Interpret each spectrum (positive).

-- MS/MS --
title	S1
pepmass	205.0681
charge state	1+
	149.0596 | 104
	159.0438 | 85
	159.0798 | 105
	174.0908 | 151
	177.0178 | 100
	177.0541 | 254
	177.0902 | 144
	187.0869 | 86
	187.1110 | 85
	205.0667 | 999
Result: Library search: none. No formula scored well. Observed at 0.6 min.

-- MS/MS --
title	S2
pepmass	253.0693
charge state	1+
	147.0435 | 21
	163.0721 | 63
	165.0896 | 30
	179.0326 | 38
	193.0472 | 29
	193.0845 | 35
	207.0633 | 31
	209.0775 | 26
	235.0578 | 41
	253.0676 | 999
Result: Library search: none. No formula scored well. Neutral losses: H2O to 235.0578, CH2O2 to 207.0633, C2H4O2 to 193.0472. Observed at 0.7 min.

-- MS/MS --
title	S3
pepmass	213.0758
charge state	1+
	125.0594 | 75 "C7H9O2+"
	139.0753 | 63 "C8H11O2+"
	149.0592 | 101 "C9H9O2+"
	153.0542 | 174 "C8H9O3+"
	167.0696 | 405 "C9H11O3+"
	177.0544 | 89 "C10H9O3+"
	185.0803 | 71 "C9H13O4+"
	195.0643 | 246 "C10H11O4+"
	199.0231 | 435
	213.0738 | 999 "precursor"
Result: C10H13O5+; most likely C10H12O5 as [M+H]+. No structure assigned. Observed at 1.5 min.

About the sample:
Source given for the study: environmental samples
Mass spectrometer: LTQ Orbitrap Elite
Study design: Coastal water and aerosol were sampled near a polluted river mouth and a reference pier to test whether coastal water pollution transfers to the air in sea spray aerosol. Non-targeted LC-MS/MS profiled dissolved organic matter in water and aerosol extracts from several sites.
Setting: coastal air
Material: aerosol
Method: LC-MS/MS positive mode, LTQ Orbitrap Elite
Latitude and longitude as deposited: 32.87 N, 117.25 W
Dataset: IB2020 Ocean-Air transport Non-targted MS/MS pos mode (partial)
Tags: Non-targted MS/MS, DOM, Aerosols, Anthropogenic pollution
